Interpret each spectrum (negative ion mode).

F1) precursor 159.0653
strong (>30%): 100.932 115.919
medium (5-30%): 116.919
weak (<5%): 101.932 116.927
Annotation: Likely inorganic or metal-containing ion. Estimated probability 0.80. The spectrum may be mixed. Elutes at 24.0 min. Energy setting: 21.5.

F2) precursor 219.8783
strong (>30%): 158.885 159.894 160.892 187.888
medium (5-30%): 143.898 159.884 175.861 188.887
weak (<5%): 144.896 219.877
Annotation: Likely inorganic or metal-containing ion. Estimated probability 0.80. Elutes at 24.0 min. Energy setting: 21.5.

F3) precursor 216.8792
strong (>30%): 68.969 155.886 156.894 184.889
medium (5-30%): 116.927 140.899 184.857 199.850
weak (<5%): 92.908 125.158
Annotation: Likely inorganic or metal-containing ion. Estimated probability 0.80. Elutes at 24.0 min. Energy setting: 21.5.

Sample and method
Organism: Solanum lycopersicum
MS platform: Thermo Q Exactive Plus Orbitrap
Treatment: hypoxia (48 h waterlogging)
Method: C30 reversed phase, negative mode
Extract: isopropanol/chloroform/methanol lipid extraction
Strain: Moneymaker
Material: roots
Run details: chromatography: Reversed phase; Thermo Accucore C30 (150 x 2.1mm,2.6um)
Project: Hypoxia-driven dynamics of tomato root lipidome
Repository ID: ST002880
